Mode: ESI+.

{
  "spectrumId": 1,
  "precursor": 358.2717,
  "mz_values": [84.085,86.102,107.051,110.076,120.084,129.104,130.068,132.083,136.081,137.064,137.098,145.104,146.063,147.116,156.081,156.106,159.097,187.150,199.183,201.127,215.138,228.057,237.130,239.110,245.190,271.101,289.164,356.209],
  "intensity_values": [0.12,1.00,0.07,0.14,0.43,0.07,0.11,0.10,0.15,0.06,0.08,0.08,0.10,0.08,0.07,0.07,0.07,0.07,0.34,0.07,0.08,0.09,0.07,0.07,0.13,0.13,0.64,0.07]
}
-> Composition C18H36N3O4+; not identified further. A better scan would help confirm this. Much of the strong signal is not assigned to this ion. Observed at 222 s.

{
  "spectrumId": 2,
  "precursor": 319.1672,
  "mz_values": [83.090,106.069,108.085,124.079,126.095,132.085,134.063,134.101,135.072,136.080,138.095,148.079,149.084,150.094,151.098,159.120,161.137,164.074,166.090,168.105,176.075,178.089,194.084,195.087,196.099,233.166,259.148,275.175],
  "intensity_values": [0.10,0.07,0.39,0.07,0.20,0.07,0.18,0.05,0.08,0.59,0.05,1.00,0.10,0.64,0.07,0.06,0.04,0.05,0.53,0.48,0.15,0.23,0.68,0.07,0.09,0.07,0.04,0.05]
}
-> Ion formula probably C17H23N2O4+. A better scan would help confirm this. Much of the strong signal is not assigned to this ion. Observed at 251 s.

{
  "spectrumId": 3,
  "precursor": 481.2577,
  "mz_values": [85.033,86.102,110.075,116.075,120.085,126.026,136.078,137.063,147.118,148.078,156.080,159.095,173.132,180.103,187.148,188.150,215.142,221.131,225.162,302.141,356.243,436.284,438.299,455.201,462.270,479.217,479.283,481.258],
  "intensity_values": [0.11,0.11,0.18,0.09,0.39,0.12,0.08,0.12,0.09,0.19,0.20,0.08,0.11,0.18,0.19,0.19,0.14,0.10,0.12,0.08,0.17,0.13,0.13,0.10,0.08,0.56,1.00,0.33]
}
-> Ion formula probably C21H41N2O8S+. A better scan would help confirm this. Observed at 234 s.

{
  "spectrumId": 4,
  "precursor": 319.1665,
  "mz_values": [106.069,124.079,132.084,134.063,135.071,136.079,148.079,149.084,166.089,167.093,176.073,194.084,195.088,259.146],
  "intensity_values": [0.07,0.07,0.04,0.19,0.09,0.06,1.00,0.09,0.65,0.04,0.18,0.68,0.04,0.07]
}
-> Ion formula probably C17H23N2O4+. A better scan would help confirm this. Much of the strong signal is not assigned to this ion. Observed at 245 s.

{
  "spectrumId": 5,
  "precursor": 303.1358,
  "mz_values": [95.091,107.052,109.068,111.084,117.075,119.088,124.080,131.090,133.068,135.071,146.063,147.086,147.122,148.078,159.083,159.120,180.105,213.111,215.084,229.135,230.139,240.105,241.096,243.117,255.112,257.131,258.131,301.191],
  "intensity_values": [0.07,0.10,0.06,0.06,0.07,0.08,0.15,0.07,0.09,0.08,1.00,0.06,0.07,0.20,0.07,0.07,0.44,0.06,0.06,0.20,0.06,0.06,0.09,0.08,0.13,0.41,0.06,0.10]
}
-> Likely formula C16H18N2O4 ([M+H]+, ion C16H19N2O4+). A better scan would help confirm this. Observed at 250 s.
Annotated peaks: 257.131: C15H17N2O2+; 243.117: C14H15N2O2+; 240.105: C15H14NO2+; 215.084: C12H11N2O2+; 159.083: C11H11O+; 146.063: C9H8NO+; 119.088: C9H11+

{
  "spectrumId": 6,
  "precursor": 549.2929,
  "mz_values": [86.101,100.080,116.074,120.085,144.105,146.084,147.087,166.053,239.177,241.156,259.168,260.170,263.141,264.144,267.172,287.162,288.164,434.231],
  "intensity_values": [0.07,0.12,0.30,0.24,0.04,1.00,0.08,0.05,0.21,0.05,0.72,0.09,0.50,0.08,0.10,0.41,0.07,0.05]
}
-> Ion formula probably C27H41N4O8+. Observed at 225 s.
Annotated peaks: 434.231: C22H32N3O6+; 287.162: C13H23N2O5+; 267.172: C14H23N2O3+; 263.141: C14H19N2O3+; 259.168: C12H23N2O4+; 241.156: C12H21N2O3+; 239.177: C13H23N2O2+

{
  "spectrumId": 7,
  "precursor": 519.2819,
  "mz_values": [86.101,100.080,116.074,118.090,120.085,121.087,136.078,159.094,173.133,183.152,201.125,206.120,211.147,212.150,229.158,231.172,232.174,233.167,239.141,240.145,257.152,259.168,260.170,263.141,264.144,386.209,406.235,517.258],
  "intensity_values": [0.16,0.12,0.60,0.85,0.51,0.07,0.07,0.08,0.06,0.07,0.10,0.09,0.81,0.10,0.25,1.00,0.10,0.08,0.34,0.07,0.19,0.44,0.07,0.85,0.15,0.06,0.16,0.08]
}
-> Likely formula C26H38N4O7 ([M+H]+, ion C26H39N4O7+). Class: Carboxylic acids and derivatives. A better scan would help confirm this. Observed at 220 s.
Annotated peaks: 263.141: C14H19N2O3+; 259.168: C12H23N2O4+; 257.152: C12H21N2O4+; 239.141: C12H19N2O3+; 231.172: C11H23N2O3+; 229.158: C11H21N2O3+; 211.147: C11H19N2O2+; 206.120: C12H16NO2+; 201.125: C9H17N2O3+; 183.152: C10H19N2O+; 159.094: C10H11N2+

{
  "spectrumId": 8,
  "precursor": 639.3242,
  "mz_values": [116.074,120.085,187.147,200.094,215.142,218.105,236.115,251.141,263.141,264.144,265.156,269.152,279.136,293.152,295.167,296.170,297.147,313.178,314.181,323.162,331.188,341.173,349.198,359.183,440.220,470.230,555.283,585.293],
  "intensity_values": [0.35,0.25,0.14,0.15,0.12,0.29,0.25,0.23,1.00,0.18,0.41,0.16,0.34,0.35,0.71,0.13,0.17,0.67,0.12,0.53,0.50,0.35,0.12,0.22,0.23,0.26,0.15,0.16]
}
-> Ion formula probably C30H47N4O11+. Observed at 216 s.
Annotated peaks: 585.293: C27H43N3O11+•; 555.283: C26H41N3O10+•; 470.230: C22H34N2O9+•; 349.198: C27H25+; 341.173: C16H25N2O6+; 331.188: C15H27N2O6+; 323.162: C16H23N2O5+; 313.178: C15H25N2O5+; 297.147: C14H21N2O5+; 295.167: C15H23N2O4+; 293.152: C15H21N2O4+; 279.136: C14H19N2O4+; 269.152: C13H21N2O4+; 265.156: C14H21N2O3+; 263.141: C14H19N2O3+; 251.141: C13H19N2O3+; 236.115: C9H18NO6+; 218.105: C9H16NO5+; 215.142: C10H19N2O3+; 200.094: C9H14NO4+; 187.147: C9H19N2O2+
Chance of each structure for C30H46N4O11 [M+H]+: CC(C)CC(NC(=O)C(NCC(=O)C(O)C(O)C(O)CO)C(C)O)C(=O)NC(Cc1ccccc1)C(=O)N1CCCC1C(=O)O (in silico) (14%); not listed (86%)

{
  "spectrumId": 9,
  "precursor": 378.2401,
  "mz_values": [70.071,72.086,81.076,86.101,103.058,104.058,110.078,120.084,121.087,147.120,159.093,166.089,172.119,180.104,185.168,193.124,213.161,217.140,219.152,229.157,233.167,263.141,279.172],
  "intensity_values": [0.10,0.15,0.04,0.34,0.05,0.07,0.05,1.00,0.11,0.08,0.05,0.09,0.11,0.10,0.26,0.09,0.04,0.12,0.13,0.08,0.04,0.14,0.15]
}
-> Composition C20H32N3O4+; not identified further. A better scan would help confirm this. Much of the strong signal is not assigned to this ion. Observed at 225 s.

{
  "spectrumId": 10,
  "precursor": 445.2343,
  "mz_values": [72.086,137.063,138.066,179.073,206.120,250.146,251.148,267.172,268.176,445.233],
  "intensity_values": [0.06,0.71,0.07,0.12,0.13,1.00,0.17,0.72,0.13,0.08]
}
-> Likely formula C24H32N2O6 ([M+H]+, ion C24H33N2O6+). A better scan would help confirm this. Observed at 239 s.
Annotated peaks: 445.233: C24H33N2O6+ precursor; 267.172: C14H23N2O3+; 250.146: C14H20NO3+; 206.120: C12H16NO2+
Chance of each structure for C24H32N2O6 [M+H]+: JBIR-94, COc1cc(CCC(=O)NCCCCNC(=O)CCc2ccc(O)c(OC)c2)ccc1O (25%); not listed (75%)

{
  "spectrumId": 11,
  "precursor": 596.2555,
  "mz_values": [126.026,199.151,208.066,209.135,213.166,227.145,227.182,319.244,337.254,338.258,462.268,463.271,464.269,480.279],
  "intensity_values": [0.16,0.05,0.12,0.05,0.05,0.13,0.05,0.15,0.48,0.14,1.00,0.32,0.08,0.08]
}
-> [M+H]+ of C26H45NO10S2; a weak lead is 3-Sulfocholyltaurine, CC(CCC(=O)NCCS(=O)(=O)O)C1CCC2C3C(O)CC4CC(OS(=O)(=O)O)CCC4(C)C3CC(O)C12C or something close to it. Class: Steroids and steroid derivatives. Observed at 248 s.
Annotated peaks: 464.269: C25H38NO7+; 319.244: C24H31+; 227.182: C17H23+; 227.145: C16H19O+; 213.166: C16H21+; 209.135: C16H17+; 208.066: C7H14NO4S+; 199.151: C15H19+
Chance of each structure for C26H45NO10S2 [M+H]+: 3-Sulfocholyltaurine, CC(CCC(=O)NCCS(=O)(=O)O)C1CCC2C3C(O)CC4CC(OS(=O)(=O)O)CCC4(C)C3CC(O)C12C (40%); CC(CCC(=O)NCCS(=O)(=O)O)C1CCC2C3C(OS(=O)(=O)O)CC4CC(O)CCC4(C)C3CC(O)C12C (13%); CC(CCC(=O)NCCS(=O)(=O)O)C1CCC2C3C(OS(=O)(=O)O)C(O)C4CC(O)CCC4(C)C3CCC12C (6%); not listed (41%)

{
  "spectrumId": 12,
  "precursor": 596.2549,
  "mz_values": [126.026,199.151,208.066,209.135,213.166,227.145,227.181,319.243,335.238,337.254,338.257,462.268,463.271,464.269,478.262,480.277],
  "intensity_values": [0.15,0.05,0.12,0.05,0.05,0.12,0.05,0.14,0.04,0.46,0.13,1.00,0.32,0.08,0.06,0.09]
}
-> [M+H]+ of C26H45NO10S2; a weak lead is 3-Sulfocholyltaurine, CC(CCC(=O)NCCS(=O)(=O)O)C1CCC2C3C(O)CC4CC(OS(=O)(=O)O)CCC4(C)C3CC(O)C12C or something close to it. Class: Steroids and steroid derivatives. Observed at 246 s.
Annotated peaks: 464.269: C25H38NO7+; 227.181: C17H23+; 227.145: C16H19O+; 213.166: C16H21+; 209.135: C16H17+; 208.066: C7H14NO4S+; 199.151: C15H19+
Chance of each structure for C26H45NO10S2 [M+H]+: 3-Sulfocholyltaurine, CC(CCC(=O)NCCS(=O)(=O)O)C1CCC2C3C(O)CC4CC(OS(=O)(=O)O)CCC4(C)C3CC(O)C12C (40%); CC(CCC(=O)NCCS(=O)(=O)O)C1CCC2C3C(OS(=O)(=O)O)CC4CC(O)CCC4(C)C3CC(O)C12C (13%); CC(CCC(=O)NCCS(=O)(=O)O)C1CCC2C3C(OS(=O)(=O)O)C(O)C4CC(O)CCC4(C)C3CCC12C (6%); not listed (41%)

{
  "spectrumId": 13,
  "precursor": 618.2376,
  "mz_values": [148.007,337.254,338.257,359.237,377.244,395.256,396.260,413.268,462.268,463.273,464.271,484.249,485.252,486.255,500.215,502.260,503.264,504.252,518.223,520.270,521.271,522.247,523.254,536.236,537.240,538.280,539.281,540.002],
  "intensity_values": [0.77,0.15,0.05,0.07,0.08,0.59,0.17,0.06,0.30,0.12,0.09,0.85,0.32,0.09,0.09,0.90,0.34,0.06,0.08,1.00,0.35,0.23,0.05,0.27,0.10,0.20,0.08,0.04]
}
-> Ion formula probably C26H45NNaO10S2+. Observed at 250 s.
Annotated peaks: 538.280: C26H43NaO10+•; 504.252: C24H42NO6S2+; 462.268: C24H41NNaO4S+; 337.254: C22H34NaO+; 148.007: C4H6NO3S+
Chance of each structure for C26H45NO10S2 [M+Na]+: 3-Sulfocholyltaurine, CC(CCC(=O)NCCS(=O)(=O)O)C1CCC2C3C(O)CC4CC(OS(=O)(=O)O)CCC4(C)C3CC(O)C12C (20%); not listed (80%)

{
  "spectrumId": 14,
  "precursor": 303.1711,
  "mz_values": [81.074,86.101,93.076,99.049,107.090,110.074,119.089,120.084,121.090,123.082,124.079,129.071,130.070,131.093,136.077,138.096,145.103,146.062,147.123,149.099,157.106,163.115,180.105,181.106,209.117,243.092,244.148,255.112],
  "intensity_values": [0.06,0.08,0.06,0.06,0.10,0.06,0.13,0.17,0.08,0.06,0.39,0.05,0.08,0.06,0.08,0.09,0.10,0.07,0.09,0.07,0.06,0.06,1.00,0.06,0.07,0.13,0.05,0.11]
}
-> Ion formula probably C17H23N2O3+. Much of the strong signal is not assigned to this ion. Observed at 230 s.

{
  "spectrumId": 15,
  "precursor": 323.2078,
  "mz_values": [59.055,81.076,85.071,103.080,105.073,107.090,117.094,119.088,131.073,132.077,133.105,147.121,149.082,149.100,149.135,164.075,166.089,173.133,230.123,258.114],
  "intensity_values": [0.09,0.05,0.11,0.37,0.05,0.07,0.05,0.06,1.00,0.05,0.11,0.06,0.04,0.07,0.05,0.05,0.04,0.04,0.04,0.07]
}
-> Ion formula probably C15H31O7+. Another ion of the same compound would help confirm this. Much of the strong signal is not assigned to this ion. Observed at 246 s.

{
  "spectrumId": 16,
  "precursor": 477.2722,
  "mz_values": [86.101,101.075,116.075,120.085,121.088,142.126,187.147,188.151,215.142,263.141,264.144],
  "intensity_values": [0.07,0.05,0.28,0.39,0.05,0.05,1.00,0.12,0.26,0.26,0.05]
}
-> Likely formula C24H36N4O6 ([M+H]+, ion C24H37N4O6+). Observed at 223 s.

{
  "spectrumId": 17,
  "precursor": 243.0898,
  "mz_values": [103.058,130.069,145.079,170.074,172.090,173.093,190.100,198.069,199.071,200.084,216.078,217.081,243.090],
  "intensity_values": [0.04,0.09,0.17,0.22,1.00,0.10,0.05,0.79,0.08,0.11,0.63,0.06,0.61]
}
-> [M+H]+ of C12H10N4O2, probably lumichrome, Cc1cc2nc3[nH]c(=O)[nH]c(=O)c3nc2cc1C. Class: Pteridines and derivatives. Observed at 227 s.
Annotated peaks: 243.090: C12H11N4O2+ precursor; 216.078: C11H10N3O2+; 200.084: C11H10N3O+; 198.069: C11H8N3O+; 172.090: C10H10N3+
Chance of each structure for C12H10N4O2 [M+H]+: lumichrome, Cc1cc2nc3[nH]c(=O)[nH]c(=O)c3nc2cc1C (89%); not listed (11%)

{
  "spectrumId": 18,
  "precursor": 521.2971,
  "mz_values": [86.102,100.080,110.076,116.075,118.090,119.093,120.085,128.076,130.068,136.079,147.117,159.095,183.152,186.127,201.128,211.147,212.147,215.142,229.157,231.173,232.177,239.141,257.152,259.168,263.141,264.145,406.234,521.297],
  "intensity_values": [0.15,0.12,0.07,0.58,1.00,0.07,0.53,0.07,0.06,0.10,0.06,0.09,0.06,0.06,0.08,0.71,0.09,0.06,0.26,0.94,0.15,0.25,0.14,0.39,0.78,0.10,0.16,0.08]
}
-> Ion formula probably C26H41N4O7+. Observed at 224 s.
Annotated peaks: 521.297: C26H41N4O7+ precursor; 263.141: C14H19N2O3+; 259.168: C12H23N2O4+; 257.152: C12H21N2O4+; 239.141: C12H19N2O3+; 231.173: C11H23N2O3+; 229.157: C11H21N2O3+; 215.142: C10H19N2O3+; 211.147: C11H19N2O2+; 183.152: C10H19N2O+

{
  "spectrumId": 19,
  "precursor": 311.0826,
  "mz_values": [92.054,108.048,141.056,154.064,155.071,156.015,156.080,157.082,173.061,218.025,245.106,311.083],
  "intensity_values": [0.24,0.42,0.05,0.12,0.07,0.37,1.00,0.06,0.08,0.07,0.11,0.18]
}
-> [M+H]+ of C12H14N4O4S, probably Sulfadimethoxine, COc1cc(NS(=O)(=O)c2ccc(N)cc2)nc(OC)n1. Class: Benzene and substituted derivatives. Observed at 249 s.
Annotated peaks: 311.083: C12H15N4O4S+ precursor; 245.106: C12H13N4O2+; 218.025: C6H8N3O4S+ (piece *S(=O)(=O)Nc1cc(OC)nc(OC)n1); 155.071: C8H11O3+; 154.064: C8H10O3+•; 141.056: C7H9O3+; 108.048: C3H10NOS+; 92.054: C3H10NS+
Chance of each structure for C12H14N4O4S [M+H]+: Sulfadimethoxine, COc1cc(NS(=O)(=O)c2ccc(N)cc2)nc(OC)n1 (79%); sulphamoprine, COc1cc(OC)nc(NS(=O)(=O)c2ccc(N)cc2)n1 (9%); Sulfadoxine, COc1ncnc(NS(=O)(=O)c2ccc(N)cc2)c1OC (5%); not listed (7%)

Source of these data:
Species: Mus musculus
Mass spectrometer: impact
Time: day 0 post-infection
Health: healthy
Infection phase: pre
Treatment: uninfected control
Method: LC-MS C18 positive ESI, maXis Impact
Latitude and longitude as deposited: 32.84 N, 117.26 W
Material: feces
Extract: 50% methanol
Accession: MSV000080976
